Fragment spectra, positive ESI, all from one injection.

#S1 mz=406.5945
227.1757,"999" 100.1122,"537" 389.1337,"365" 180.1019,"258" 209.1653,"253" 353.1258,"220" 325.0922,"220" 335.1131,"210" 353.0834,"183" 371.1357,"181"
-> Low-mass fragments fit 100.1122 C6H14N+. No confident formula. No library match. It comes off at 166 s.

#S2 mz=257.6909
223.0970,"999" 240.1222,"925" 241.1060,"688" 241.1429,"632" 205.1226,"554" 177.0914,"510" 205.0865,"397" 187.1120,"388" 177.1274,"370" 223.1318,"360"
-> No confident formula. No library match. It comes off at 179 s.

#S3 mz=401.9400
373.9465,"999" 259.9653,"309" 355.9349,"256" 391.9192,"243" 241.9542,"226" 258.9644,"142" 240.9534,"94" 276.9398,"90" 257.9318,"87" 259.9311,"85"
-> Reads as inorganic or metal-containing ion. It comes off at 35 s.

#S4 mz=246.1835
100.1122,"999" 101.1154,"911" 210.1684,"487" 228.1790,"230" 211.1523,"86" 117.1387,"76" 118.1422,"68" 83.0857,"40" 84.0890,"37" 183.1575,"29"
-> Low-mass fragments fit 100.1122 C6H14N+. No confident formula. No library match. It comes off at 118 s.

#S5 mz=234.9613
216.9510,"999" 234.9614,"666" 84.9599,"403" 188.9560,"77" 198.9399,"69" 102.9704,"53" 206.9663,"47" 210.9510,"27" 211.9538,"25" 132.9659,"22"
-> Reads as inorganic or metal-containing ion. It comes off at 35 s.

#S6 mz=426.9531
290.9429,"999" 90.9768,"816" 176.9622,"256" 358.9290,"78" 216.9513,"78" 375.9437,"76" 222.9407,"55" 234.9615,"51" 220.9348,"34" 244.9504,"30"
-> Reads as inorganic or metal-containing ion. It comes off at 36 s.

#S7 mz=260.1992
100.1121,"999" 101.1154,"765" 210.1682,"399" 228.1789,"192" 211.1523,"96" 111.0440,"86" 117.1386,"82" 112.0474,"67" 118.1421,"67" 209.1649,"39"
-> Low-mass fragments fit 100.1121 C6H14N+. No confident formula. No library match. It comes off at 177 s.

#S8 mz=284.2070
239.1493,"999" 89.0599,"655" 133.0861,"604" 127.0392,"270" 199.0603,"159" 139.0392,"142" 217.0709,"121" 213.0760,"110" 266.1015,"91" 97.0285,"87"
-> Ion C12H30NO6+, likely [M+NH4]+ of C12H26O6; structure open. It comes off at 45 s.
Assigned peaks: 239.1493 = C10H23O6+; 133.0861 = C6H13O3+; 127.0392 = C6H7O3+; 97.0285 = C5H5O2+; 89.0599 = C4H9O2+

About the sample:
Source given for the study: Ocean Environmental Samples
Instrument: Q Exactive
Sample: method: Q Exactive
Project: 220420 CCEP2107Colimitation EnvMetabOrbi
Keywords: Ocean
